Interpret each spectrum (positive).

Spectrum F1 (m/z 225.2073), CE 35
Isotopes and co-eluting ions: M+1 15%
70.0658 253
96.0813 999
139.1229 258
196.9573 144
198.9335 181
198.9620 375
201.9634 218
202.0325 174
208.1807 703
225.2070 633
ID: Best ion formula, uncertain: C12H25N4+. This spectrum alone may not be enough to confirm it. Estimated probability 0.83. RT 21.3 min.
Peaks:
- 70.0658 = C4H8N+
- 96.0813 = C6H10N+
- 139.1229 = C8H15N2+
- 208.1807 = C12H22N3+
- 225.2070 = C12H25N4+ (precursor)
Ranked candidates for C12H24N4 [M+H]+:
- CC1CC2NC(C)NC3NC(C)CC(N1)C23, p=0.10
- 5,12-dimethyl-1,4,8,11-tetrazacyclotetradeca-4,11-diene, CC1=NCCNCCC(C)=NCCNCC1, p=0.08
- CC1CC2NC(C)CC3NC(C)CC(N1)N32, p=0.03
- none of these, p=0.79

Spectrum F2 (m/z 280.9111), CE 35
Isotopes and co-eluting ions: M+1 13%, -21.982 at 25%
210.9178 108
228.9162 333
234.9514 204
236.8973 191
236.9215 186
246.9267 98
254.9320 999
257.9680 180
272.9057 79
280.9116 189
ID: Reads as inorganic or metal-containing ion. Estimated probability 0.80. RT 21.5 min.

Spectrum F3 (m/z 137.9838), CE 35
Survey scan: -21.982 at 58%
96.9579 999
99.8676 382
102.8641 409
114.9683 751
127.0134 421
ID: Reads as inorganic or metal-containing ion. Estimated probability 0.65. RT 21.5 min.

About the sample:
Acquired on: Q Exactive
Study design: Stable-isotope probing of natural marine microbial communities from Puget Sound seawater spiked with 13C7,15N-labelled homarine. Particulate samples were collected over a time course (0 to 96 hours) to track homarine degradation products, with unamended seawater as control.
Method: HILIC positive mode DDA
Material: marine particulate matter on filter
Time: 24 hours
Dose: 90 nM
Treatment: 13C7,15N-labelled homarine
Setting: Puget Sound seawater, 8 m depth, summer
Latitude and longitude as deposited: 48.15 N, 123.01 W
Project: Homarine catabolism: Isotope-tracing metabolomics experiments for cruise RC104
